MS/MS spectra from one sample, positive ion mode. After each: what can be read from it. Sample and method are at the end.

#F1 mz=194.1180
DOMINANT (>40%): 135.044 [C8H7O2+ (loss of C3H9N)] 194.118 [C11H16NO2+ precursor] | INTERMEDIATE (10-40%): 58.066 [C3H8N+] | MINOR (<10%): 107.049 [C7H7O+ (loss of C4H9NO)]
Annotation: [M]+ of C11H16NO2; best candidate, uncertain: (4-carboxyphenyl)methyl-trimethylazanium, C[N+](C)(C)Cc1ccc(C(=O)O)cc1. (p = 0.58). RT = 0.0 min.
Ranked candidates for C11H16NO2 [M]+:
(4-carboxyphenyl)methyl-trimethylazanium, C[N+](C)(C)Cc1ccc(C(=O)O)cc1 (0.58)
(3-carboxyphenyl)methyl-trimethylazanium, C[N+](C)(C)Cc1cccc(C(=O)O)c1 (0.06)
other (0.36)

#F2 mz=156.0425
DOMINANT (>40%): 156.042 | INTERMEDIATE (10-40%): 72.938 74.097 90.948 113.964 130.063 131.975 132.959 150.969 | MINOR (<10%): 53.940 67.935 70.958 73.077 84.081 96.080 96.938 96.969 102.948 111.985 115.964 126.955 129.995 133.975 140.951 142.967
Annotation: Likely inorganic or metal-containing ion. This scan alone may not settle the call. (p = 0.78). RT = 0.1 min

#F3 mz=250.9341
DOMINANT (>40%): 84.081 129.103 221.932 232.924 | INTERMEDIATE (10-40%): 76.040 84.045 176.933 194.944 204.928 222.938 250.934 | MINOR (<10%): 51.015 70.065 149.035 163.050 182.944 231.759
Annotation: Mass differences fit H2O to 232.924, CH2O2 to 204.928, C2H2O3 to 176.933. No confident formula. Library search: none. RT = 0.2 min

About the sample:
Sample origin: Mus musculus
Acquired on: Q Exactive
Run details: extract: methanol-water (1:1); method: reverse phase C18, positive ESI, Q Exactive; material: pancreas
Study: ABX 3D Mouse Plates 1-16
Keywords: 3DMouse
MassIVE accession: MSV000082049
